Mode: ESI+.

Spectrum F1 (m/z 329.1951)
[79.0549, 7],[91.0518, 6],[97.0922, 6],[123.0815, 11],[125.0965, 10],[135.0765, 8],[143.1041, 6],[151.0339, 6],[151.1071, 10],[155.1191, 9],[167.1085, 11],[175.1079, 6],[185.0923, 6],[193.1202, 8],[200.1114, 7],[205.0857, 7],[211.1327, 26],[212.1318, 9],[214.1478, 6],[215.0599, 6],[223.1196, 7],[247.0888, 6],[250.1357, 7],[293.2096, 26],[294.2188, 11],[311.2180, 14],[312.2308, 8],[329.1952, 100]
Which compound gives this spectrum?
Ion formula probably C17H29O6+. This spectrum alone may not be enough to confirm it. RT = 257 s

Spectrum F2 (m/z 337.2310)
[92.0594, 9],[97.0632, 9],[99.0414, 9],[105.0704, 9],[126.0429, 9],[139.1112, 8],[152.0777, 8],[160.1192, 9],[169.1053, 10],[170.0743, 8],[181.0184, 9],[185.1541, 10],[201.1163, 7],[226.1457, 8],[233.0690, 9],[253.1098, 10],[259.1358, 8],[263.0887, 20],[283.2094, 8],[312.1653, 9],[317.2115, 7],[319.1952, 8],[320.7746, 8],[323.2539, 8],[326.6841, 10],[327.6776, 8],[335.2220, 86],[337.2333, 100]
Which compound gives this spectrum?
Low-mass fragments fit 105.0704 C8H9+. No formula scored well. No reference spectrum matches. RT = 303 s

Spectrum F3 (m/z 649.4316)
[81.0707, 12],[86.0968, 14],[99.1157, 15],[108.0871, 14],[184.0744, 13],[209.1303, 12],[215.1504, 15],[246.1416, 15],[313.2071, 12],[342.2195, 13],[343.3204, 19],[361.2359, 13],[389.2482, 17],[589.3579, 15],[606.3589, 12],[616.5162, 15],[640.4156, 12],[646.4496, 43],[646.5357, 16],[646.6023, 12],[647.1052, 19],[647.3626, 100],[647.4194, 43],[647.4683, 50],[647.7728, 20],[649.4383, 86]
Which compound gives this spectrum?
Low-mass fragments fit 86.0968 C5H12N+, 81.0707 C6H9+. No formula scored well. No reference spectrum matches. RT = 567 s
